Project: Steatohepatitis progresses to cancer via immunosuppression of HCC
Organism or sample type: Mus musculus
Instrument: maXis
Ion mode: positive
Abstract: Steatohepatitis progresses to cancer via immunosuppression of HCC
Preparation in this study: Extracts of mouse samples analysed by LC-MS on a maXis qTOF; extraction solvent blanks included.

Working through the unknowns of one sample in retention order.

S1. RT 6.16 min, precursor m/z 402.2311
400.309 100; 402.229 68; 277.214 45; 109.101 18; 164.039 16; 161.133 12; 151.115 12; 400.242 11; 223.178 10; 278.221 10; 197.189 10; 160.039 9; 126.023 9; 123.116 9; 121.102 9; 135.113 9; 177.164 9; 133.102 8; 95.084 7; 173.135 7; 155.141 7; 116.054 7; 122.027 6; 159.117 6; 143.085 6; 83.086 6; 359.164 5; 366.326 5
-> Tentative composition C20H36NO5S+. This scan alone may not settle the call.

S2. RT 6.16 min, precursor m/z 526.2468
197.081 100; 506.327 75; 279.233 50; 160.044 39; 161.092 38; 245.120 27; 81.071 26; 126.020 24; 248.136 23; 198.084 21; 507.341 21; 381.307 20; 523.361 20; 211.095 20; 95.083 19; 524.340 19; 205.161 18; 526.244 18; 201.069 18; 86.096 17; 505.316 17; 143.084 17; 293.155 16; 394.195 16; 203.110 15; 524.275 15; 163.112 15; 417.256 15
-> Fragments with one fitting formula: 163.112 C11H15O+, 161.092 C6H13N2O3+, 86.096 C5H12N+, 81.071 C6H9+.

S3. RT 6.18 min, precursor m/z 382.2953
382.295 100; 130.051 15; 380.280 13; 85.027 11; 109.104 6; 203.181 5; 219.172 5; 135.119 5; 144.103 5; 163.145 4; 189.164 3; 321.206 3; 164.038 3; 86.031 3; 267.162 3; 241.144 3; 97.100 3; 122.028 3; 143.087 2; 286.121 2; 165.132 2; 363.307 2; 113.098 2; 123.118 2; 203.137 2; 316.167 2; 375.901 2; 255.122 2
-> Composition C22H40NO4+; not identified further.

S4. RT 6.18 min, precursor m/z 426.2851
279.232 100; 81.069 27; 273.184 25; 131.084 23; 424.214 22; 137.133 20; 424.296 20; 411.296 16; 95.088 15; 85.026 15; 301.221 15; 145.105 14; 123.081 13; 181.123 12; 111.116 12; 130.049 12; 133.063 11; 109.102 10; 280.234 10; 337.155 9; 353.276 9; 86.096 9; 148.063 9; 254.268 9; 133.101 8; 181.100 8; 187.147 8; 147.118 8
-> Tentative composition C23H40NO6+. Confidence 0.76.
Peaks:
m/z 81.069 C6H9+
m/z 109.102 C8H13+
m/z 111.116 C8H15+
m/z 123.081 C8H11O+
m/z 133.101 C10H13+
m/z 137.133 C10H17+
m/z 147.118 C11H15+
m/z 181.100 C14H13+
m/z 181.123 C11H17O2+
m/z 279.232 C18H31O2+

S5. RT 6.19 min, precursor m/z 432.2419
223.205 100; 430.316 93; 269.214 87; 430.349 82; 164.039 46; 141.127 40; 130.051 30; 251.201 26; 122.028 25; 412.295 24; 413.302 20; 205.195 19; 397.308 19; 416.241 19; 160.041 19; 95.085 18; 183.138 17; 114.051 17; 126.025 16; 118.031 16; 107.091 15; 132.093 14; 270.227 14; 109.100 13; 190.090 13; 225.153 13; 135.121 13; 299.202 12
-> Tentative composition C21H38NO6S+.

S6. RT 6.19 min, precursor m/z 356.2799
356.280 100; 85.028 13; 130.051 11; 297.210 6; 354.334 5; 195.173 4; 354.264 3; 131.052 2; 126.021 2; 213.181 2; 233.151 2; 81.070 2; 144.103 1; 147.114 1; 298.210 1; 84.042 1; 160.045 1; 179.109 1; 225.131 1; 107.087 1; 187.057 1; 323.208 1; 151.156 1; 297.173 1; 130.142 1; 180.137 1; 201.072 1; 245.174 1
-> A weak lead: CAR 13:1, C20H37NO4, [M+H]+.

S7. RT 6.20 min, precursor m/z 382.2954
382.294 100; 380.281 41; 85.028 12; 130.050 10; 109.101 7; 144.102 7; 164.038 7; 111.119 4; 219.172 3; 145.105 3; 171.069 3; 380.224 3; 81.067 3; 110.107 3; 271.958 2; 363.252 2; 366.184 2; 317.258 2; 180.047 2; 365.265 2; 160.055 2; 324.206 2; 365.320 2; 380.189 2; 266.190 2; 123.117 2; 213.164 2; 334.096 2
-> Composition C22H40NO4+; not identified further.

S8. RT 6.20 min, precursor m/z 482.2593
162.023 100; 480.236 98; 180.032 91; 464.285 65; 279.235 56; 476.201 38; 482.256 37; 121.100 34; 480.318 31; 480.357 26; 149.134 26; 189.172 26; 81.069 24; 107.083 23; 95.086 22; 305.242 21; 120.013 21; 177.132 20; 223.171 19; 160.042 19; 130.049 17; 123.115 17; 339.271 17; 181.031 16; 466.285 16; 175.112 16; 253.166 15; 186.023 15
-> Fragments with one fitting formula: 95.086 C7H11+.

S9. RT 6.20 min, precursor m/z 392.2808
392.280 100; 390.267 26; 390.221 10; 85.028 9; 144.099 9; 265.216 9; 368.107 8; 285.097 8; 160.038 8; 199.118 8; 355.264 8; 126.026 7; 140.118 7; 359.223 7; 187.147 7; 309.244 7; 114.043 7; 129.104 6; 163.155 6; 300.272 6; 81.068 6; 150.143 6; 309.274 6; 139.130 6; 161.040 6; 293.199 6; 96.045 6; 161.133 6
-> Tentative composition C23H38NO4+. This scan alone may not settle the call.

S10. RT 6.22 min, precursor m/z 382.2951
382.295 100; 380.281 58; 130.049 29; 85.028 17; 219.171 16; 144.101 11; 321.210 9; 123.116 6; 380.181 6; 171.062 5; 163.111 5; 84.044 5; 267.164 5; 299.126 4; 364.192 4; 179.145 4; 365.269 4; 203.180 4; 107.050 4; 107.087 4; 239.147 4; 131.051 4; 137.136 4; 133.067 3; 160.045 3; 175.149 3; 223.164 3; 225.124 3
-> Composition C22H40NO4+; not identified further.

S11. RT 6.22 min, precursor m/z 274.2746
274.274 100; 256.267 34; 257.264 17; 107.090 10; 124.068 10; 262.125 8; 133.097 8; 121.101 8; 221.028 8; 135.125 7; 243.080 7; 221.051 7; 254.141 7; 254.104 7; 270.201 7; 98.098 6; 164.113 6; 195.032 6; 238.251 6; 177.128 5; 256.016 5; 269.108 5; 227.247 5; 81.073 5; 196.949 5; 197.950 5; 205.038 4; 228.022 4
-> Tentative composition C16H36NO2+.

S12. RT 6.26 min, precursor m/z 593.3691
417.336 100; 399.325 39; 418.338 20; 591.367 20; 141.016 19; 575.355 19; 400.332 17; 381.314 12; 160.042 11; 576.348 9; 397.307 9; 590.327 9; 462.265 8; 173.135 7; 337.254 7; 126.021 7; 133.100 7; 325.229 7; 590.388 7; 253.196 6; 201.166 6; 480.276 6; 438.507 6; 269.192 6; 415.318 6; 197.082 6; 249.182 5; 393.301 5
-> Tentative composition C33H53O9+. Confidence 0.60.
Peaks:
m/z 133.100 C10H13+
m/z 197.082 C10H13O4+
m/z 253.196 C19H25+
m/z 269.192 C19H25O+
m/z 337.254 C24H33O+
m/z 381.314 C27H41O+
m/z 393.301 C24H41O4+
m/z 399.325 C27H43O2+
m/z 400.332 C27H44O2+•
m/z 417.336 C27H45O3+
m/z 575.355 C33H51O8+

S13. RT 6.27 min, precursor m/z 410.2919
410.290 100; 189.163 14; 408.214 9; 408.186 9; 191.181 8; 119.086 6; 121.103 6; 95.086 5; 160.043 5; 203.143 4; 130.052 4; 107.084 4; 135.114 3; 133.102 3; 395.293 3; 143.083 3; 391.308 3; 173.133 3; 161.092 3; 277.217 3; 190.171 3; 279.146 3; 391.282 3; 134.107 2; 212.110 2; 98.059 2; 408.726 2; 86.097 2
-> Tentative composition C23H40NO5+. This scan alone may not settle the call.

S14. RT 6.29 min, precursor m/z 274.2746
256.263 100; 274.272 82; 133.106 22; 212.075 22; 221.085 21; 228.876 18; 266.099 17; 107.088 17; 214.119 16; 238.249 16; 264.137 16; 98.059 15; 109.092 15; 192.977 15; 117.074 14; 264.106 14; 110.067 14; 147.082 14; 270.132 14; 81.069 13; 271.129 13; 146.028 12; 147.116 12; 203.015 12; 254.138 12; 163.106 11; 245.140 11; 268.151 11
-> Ranked ion formulas (unconfirmed): C16H36NO2+ 0.23. Losses from the precursor: H2O to 256.263.

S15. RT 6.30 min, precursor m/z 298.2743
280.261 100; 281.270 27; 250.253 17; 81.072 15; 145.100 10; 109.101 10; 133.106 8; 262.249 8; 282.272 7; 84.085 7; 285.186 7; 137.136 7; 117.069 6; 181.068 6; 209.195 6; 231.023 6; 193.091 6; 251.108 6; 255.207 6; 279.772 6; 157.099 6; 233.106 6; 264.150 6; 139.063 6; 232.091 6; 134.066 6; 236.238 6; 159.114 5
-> Composition C18H36NO2+; not identified further.

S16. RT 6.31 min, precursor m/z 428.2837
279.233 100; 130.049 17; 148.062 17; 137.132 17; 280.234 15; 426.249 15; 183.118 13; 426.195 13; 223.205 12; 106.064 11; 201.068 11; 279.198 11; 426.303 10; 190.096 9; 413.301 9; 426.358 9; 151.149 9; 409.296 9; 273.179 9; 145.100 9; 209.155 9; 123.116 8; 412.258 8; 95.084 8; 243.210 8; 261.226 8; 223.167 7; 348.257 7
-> Fragments with one fitting formula: 151.149 C11H19+, 137.132 C10H17+.

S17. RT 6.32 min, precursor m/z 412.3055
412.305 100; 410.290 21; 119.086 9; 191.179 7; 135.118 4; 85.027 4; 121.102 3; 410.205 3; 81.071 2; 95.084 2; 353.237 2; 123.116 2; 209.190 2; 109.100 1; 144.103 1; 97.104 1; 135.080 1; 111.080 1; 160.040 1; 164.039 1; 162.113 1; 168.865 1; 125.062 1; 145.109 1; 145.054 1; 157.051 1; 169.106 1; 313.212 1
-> Tentative composition C23H42NO5+.

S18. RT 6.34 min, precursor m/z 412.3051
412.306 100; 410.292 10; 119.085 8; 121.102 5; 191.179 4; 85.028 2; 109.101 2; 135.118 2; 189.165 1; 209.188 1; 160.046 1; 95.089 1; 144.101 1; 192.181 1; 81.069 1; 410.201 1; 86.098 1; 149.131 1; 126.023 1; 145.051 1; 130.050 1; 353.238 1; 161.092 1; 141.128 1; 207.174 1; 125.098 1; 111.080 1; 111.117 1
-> Tentative composition C23H42NO5+. Confidence 0.58.
Peaks:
m/z 85.028 C4H5O2+
m/z 109.101 C8H13+
m/z 111.080 C7H11O+
m/z 111.117 C8H15+
m/z 119.085 C9H11+
m/z 121.102 C9H13+
m/z 130.050 C5H8NO3+
m/z 141.128 C9H17O+
m/z 145.051 C6H9O4+
m/z 191.179 C14H23+
m/z 207.174 C14H23O+
m/z 412.306 C23H42NO5+ (precursor)

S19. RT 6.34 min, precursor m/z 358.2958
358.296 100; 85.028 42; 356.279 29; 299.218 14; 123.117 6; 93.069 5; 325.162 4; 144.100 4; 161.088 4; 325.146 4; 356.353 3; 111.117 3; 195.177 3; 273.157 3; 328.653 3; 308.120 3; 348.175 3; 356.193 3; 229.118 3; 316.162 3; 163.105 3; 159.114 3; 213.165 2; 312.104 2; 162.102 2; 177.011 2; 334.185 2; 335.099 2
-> Tentative composition C20H40NO4+. Class: Fatty Acyls. Confidence 0.82.
Peaks:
m/z 85.028 C4H5O2+
m/z 93.069 C7H9+
m/z 111.117 C8H15+
m/z 123.117 C9H15+
m/z 358.296 C20H40NO4+ (precursor)
